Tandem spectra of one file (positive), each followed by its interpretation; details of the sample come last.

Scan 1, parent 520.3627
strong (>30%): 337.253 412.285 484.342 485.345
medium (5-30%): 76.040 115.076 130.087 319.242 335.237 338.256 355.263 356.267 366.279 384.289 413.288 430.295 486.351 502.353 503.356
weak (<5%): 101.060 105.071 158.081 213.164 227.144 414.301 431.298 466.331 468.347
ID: Likely formula C30H49NO6 ([M+H]+, ion C30H50NO6+). Likely class: Steroids and steroid derivatives. Confidence 0.87. Retention time: 10.7 min.
Assigned peaks: m/z 502.353 C30H48NO5+ (H2O lost) | m/z 484.342 C30H46NO4+ (2 H2O lost) | m/z 430.295 C26H40NO4+ (C4H10O2 lost) | m/z 412.285 C23H40O6+• | m/z 384.289 C25H38NO2+ (C5H12O4 lost) | m/z 366.279 C22H38O4+• | m/z 355.263 C24H35O2+ (C6H15NO4 lost) | m/z 213.164 C16H21+ | m/z 130.087 C6H12NO2+ | m/z 115.076 C6H11O2+ | m/z 105.071 C8H9+ | m/z 101.060 C5H9O2+ | m/z 76.040 C2H6NO2+

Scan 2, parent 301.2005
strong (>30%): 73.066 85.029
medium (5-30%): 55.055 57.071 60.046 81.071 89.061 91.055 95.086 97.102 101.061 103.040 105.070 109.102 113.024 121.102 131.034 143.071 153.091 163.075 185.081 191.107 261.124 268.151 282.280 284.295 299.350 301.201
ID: Ranked ion formulas (unconfirmed): C16H29O5+, score 0.60. If right, neutral C16H28O5, [M+H]+. If C16H29O5+: fragments: 185.081 C9H13O4+, 163.075 C10H11O2+, 153.091 C9H13O2+, 131.034 C5H7O4+, 121.102 C9H13+, 113.024 C5H5O3+, 109.102 C8H13+, 105.070 C8H9+, 103.040 C4H7O3+, 101.061 C5H9O2+, 97.102 C7H13+, 95.086 C7H11+, 91.055 C7H7+, 89.061 C4H9O2+, 85.029 C4H5O2+, 81.071 C6H9+, 73.066 C4H9O+, 57.071 C4H9+, 55.055 C4H7+. Retention time: 10.8 min.

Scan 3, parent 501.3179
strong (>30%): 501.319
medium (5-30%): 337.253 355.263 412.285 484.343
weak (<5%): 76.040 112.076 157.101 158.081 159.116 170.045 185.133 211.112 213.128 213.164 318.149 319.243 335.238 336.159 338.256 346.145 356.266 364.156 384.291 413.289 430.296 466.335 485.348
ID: Likely formula C28H46O6 ([M+Na]+, ion C28H46NaO6+). Likely class: Steroids and steroid derivatives. Another ion of the same compound would help confirm this. Confidence 0.84. Retention time: 10.7 min.
Assigned peaks: m/z 501.319 precursor | m/z 412.285 C23H40O6+• | m/z 355.263 C22H36NaO2+ (C6H10O4 lost) | m/z 337.253 C22H34NaO+ (C6H12O5 lost) | m/z 335.238 C22H32NaO+ (C6H14O5 lost) | m/z 213.164 C16H21+ | m/z 213.128 C15H17O+ | m/z 211.112 C15H15O+ | m/z 185.133 C14H17+ | m/z 157.101 C12H13+

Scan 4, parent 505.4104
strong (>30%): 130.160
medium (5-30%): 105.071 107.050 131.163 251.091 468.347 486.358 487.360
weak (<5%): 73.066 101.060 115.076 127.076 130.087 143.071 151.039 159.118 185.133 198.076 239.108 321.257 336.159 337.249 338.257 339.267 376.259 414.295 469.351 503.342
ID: Fragments with one fitting formula: 130.160 C8H20N+, 107.050 C7H7O+, 105.071 C8H9+. Retention time: 10.7 min.

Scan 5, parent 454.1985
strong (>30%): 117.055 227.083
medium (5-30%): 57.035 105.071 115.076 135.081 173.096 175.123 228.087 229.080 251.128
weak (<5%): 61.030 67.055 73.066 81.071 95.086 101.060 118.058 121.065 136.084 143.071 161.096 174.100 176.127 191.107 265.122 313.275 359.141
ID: Likely formula C23H29ClO6 ([M+NH4]+, ion C23H33ClNO6+). Likely class: Benzene and substituted derivatives. Confidence 0.74. Retention time: 10.8 min.
Structure candidates for C23H29ClO6 [M+NH4]+, most likely first: CC(=O)OC(CO)COc1ccc(C(C)(C)c2ccc(OCC(O)CCl)cc2)cc1: 0.30 | CC(=O)OCC(O)COc1ccc(C(C)(C)c2ccc(OCC(O)CCl)cc2)cc1 (in silico): 0.10 | none of these: 0.60
Assigned peaks: m/z 251.128 C14H19O4+ | m/z 227.083 C12H16ClO2+ | m/z 173.096 C12H13O+ | m/z 135.081 C9H11O+ | m/z 117.055 C5H9O3+ | m/z 115.076 C6H11O2+ | m/z 105.071 C8H9+ | m/z 57.035 C3H5O+

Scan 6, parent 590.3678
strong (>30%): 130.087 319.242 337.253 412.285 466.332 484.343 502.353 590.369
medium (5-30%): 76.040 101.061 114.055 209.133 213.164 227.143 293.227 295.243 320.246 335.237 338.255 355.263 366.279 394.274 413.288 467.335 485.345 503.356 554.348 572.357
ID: Likely formula C33H51NO8 ([M+H]+, ion C33H52NO8+). Likely class: Steroids and steroid derivatives. Confidence 0.87. Retention time: 10.8 min.
Structure candidates for C33H51NO8 [M+H]+, most likely first: CC(CCC(=O)NCC(=O)O)C1CCC2C3C(=O)CC4CC(OC(=O)CCCCCC(=O)O)CCC4(C)C3CCC12C (in silico): 0.10 | none of these: 0.90
Assigned peaks: m/z 590.369 precursor | m/z 572.357 C33H50NO7+ (H2O lost) | m/z 554.348 C33H48NO6+ (2 H2O lost) | m/z 502.353 C30H48NO5+ (C3H4O3 lost) | m/z 484.343 C30H46NO4+ (C3H6O4 lost) | m/z 466.332 C30H44NO3+ (C3H8O5 lost) | m/z 412.285 C26H38NO3+ (C7H14O5 lost) | m/z 394.274 C26H36NO2+ (C7H16O6 lost) | m/z 366.279 C25H36NO+ | m/z 355.263 C24H35O2+ | m/z 337.253 C24H33O+ | m/z 335.237 C24H31O+ | m/z 319.242 C24H31+ | m/z 295.243 C22H31+ | m/z 293.227 C22H29+ | m/z 227.143 C16H19O+ | m/z 213.164 C16H21+ | m/z 209.133 C16H17+ | m/z 130.087 C6H12NO2+ | m/z 114.055 C5H8NO2+ | m/z 101.061 C5H9O2+ | m/z 76.040 C2H6NO2+

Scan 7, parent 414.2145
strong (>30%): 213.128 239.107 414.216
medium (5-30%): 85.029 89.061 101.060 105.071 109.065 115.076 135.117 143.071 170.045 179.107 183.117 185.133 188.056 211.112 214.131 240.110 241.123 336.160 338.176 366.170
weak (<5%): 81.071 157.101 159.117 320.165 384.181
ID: Tentative composition C21H33KN3O3+. Another ion of the same compound would help confirm this. Confidence 0.72. Retention time: 10.7 min.
Assigned peaks: m/z 414.216 precursor | m/z 366.170 C20H27KN2O2+• | m/z 338.176 C19H27KN2O+• | m/z 336.160 C19H25KN2O+• | m/z 320.165 C16H27KNO3+ (C5H6N2 lost) | m/z 241.123 C16H17O2+ (C5H16KN3O lost) | m/z 239.107 C11H20KO3+ (C10H13N3 lost) | m/z 213.128 C15H17O+ | m/z 211.112 C15H15O+ | m/z 185.133 C14H17+ | m/z 183.117 C14H15+ | m/z 179.107 C11H15O2+ | m/z 159.117 C12H15+ | m/z 157.101 C12H13+ | m/z 135.117 C10H15+ | m/z 115.076 C6H11O2+ | m/z 109.065 C7H9O+ | m/z 105.071 C8H9+ | m/z 101.060 C5H9O2+ | m/z 85.029 C4H5O2+ | m/z 81.071 C6H9+

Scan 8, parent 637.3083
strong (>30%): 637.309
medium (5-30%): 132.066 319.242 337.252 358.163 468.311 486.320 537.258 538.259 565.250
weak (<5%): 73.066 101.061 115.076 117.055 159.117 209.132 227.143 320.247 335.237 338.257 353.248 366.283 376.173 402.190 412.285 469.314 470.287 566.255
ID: Likely formula C33H46N2O9 ([M+Na]+, ion C33H46N2NaO9+). This scan alone may not settle the call. Confidence 0.81. Retention time: 10.8 min.
Assigned peaks: m/z 637.309 precursor | m/z 537.258 C28H38N2NaO7+ (C5H8O2 lost) | m/z 376.173 C18H27NNaO6+ | m/z 366.283 C25H36NO+ | m/z 358.163 C18H25NNaO5+ | m/z 227.143 C16H19O+ | m/z 159.117 C12H15+ | m/z 132.066 C5H10NO3+ | m/z 117.055 C5H9O3+ | m/z 115.076 C6H11O2+ | m/z 101.061 C5H9O2+ | m/z 73.066 C4H9O+

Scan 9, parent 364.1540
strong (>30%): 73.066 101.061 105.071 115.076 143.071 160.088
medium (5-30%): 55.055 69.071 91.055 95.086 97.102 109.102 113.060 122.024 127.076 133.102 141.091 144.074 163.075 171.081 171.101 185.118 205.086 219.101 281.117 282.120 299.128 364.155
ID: Ion formula C22H22NO4+; adduct and structure open. This scan alone may not settle the call. Confidence 0.96. Retention time: 10.8 min.
Assigned peaks: m/z 364.155 precursor | m/z 299.128 C18H19O4+ (C4H3N lost) | m/z 281.117 C18H17O3+ (C4H5NO lost) | m/z 219.101 C13H15O3+ (C9H7NO lost) | m/z 205.086 C12H13O3+ (C10H9NO lost) | m/z 171.101 C9H15O3+ (C13H7NO lost) | m/z 171.081 C12H11O+ (C10H11NO3 lost) | m/z 163.075 C10H11O2+ | m/z 160.088 C11H12O+• | m/z 141.091 C8H13O2+ | m/z 133.102 C10H13+ | m/z 127.076 C7H11O2+ | m/z 122.024 C6H4NO2+ | m/z 115.076 C6H11O2+ | m/z 113.060 C6H9O2+ | m/z 109.102 C8H13+ | m/z 105.071 C8H9+ | m/z 101.061 C5H9O2+ | m/z 97.102 C7H13+ | m/z 95.086 C7H11+ | m/z 91.055 C7H7+ | m/z 73.066 C4H9O+ | m/z 69.071 C5H9+ | m/z 55.055 C4H7+

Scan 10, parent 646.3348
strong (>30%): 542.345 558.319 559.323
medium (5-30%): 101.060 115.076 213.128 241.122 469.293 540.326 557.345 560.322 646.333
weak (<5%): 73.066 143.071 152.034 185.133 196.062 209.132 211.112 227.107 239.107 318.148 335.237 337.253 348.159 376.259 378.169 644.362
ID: Tentative composition C33H53KNO9+. Another ion of the same compound would help confirm this. Retention time: 10.8 min.

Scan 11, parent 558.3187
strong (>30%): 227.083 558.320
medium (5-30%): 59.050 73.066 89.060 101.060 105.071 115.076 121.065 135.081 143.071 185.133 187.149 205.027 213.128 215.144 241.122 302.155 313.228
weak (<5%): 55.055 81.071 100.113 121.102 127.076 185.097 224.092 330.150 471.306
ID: Likely formula C30H49NO6 ([M+K]+, ion C30H49KNO6+). Likely class: Steroids and steroid derivatives. Another ion of the same compound would help confirm this. Confidence 0.76. Retention time: 10.8 min.
Assigned peaks: m/z 558.320 precursor | m/z 330.150 C17H25KNO3+ | m/z 227.083 C13H16KO+ | m/z 224.092 C11H14NO4+ | m/z 215.144 C15H19O+ | m/z 213.128 C15H17O+ | m/z 205.027 C9H10KO3+ | m/z 187.149 C14H19+ | m/z 185.133 C14H17+ | m/z 185.097 C13H13O+ | m/z 135.081 C9H11O+ | m/z 127.076 C7H11O2+ | m/z 121.102 C9H13+ | m/z 121.065 C8H9O+ | m/z 115.076 C6H11O2+ | m/z 105.071 C8H9+ | m/z 101.060 C5H9O2+ | m/z 100.113 C6H14N+ | m/z 81.071 C6H9+ | m/z 73.066 C4H9O+ | m/z 59.050 C3H7O+ | m/z 55.055 C4H7+

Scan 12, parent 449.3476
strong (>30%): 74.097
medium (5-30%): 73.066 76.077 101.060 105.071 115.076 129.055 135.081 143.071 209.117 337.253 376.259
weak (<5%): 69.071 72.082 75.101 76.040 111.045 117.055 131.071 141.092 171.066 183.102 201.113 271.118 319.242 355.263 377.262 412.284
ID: Fragments with one fitting formula: 105.071 C8H9+, 101.060 C5H9O2+, 76.077 C3H10NO+, 74.097 C4H12N+, 73.066 C4H9O+. Ranked ion formulas (unconfirmed): C25H45N4O3+, score 0.18. Retention time: 10.8 min.

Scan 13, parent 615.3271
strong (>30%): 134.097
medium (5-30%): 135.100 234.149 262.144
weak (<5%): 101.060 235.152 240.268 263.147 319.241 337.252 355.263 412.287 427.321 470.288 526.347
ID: Likely formula C33H46N2O9 ([M+H]+, ion C33H47N2O9+). Another ion of the same compound would help confirm this. Confidence 0.80. Retention time: 10.8 min.
Assigned peaks: m/z 262.144 C15H20NO3+ | m/z 234.149 C14H20NO2+ | m/z 134.097 C9H12N+

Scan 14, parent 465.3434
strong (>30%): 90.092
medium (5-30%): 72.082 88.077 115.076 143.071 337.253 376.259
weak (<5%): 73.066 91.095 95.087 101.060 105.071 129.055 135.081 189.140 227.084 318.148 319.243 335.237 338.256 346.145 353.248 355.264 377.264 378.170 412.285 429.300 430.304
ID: Fragments with one fitting formula: 90.092 C4H12NO+, 88.077 C4H10NO+, 72.082 C4H10N+. Ranked ion formulas (unconfirmed): C25H45N4O4+, score 0.18. Retention time: 10.7 min.

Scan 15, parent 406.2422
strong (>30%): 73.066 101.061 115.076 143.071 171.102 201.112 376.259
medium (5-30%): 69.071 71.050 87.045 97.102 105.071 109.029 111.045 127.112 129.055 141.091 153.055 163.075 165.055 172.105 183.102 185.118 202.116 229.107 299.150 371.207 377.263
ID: Fragments with one fitting formula: 105.071 C8H9+, 101.061 C5H9O2+, 97.102 C7H13+, 87.045 C4H7O2+, 73.066 C4H9O+, 71.050 C4H7O+, 69.071 C5H9+. Retention time: 10.8 min.

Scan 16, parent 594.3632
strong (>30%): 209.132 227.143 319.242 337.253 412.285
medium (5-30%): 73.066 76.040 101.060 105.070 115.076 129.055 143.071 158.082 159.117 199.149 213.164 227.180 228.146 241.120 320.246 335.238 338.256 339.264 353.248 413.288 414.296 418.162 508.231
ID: Likely formula C32H51NO9 ([M+H]+, ion C32H52NO9+). Confidence 0.76. Retention time: 10.7 min.
Assigned peaks: m/z 412.285 C26H38NO3+ (C6H14O6 lost) | m/z 353.248 C24H33O2+ | m/z 337.253 C24H33O+ | m/z 319.242 C24H31+ | m/z 227.180 C17H23+ | m/z 227.143 C16H19O+ | m/z 213.164 C16H21+ | m/z 209.132 C16H17+ | m/z 199.149 C15H19+ | m/z 159.117 C12H15+ | m/z 158.082 C7H12NO3+ | m/z 129.055 C6H9O3+ | m/z 115.076 C6H11O2+ | m/z 105.070 C8H9+ | m/z 101.060 C5H9O2+ | m/z 76.040 C2H6NO2+ | m/z 73.066 C4H9O+

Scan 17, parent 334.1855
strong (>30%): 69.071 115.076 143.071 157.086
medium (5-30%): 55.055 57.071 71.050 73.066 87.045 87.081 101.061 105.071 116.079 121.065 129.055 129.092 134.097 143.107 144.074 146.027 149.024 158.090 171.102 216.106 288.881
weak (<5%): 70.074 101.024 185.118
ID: Likely formula C15H24O7 ([M+NH4]+, ion C15H28NO7+). Confidence 0.87. Retention time: 10.8 min.
Assigned peaks: m/z 185.118 C10H17O3+ (C5H11NO4 lost) | m/z 171.102 C9H15O3+ (C6H13NO4 lost) | m/z 157.086 C8H13O3+ (C7H15NO4 lost) | m/z 149.024 C8H5O3+ (C7H23NO4 lost) | m/z 143.107 C8H15O2+ (C7H13NO5 lost) | m/z 129.092 C7H13O2+ | m/z 129.055 C6H9O3+ | m/z 121.065 C8H9O+ | m/z 115.076 C6H11O2+ | m/z 105.071 C8H9+ | m/z 101.061 C5H9O2+ | m/z 101.024 C4H5O3+ | m/z 87.081 C5H11O+ | m/z 87.045 C4H7O2+ | m/z 73.066 C4H9O+ | m/z 71.050 C4H7O+ | m/z 69.071 C5H9+ | m/z 57.071 C4H9+ | m/z 55.055 C4H7+

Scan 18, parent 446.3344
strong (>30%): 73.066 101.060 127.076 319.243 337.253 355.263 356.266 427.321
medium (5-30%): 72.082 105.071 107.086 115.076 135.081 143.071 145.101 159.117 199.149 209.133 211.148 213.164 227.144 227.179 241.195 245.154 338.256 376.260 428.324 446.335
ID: Tentative composition C28H45O4+. The selected precursor is its M+1 isotope peak. Confidence 0.76. Retention time: 10.8 min.

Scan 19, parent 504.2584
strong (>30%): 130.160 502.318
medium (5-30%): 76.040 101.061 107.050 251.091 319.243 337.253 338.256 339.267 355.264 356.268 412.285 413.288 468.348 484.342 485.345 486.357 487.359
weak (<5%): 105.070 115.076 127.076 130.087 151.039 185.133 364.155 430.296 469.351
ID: Fragments with one fitting formula: 130.160 C8H20N+, 107.050 C7H7O+, 101.061 C5H9O2+, 76.040 C2H6NO2+. Retention time: 10.7 min.

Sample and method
Sample origin: Fusarium fujikuroi
Acquired on: Q Exactive
Material: culture extract
Medium: high-nitrogen ICI medium (60 mM NH4NO3)
Treatment: conditioned medium of R. solanacearum ΔrmyA mutant (no ralsolamycin)
Dataset: Fusarium
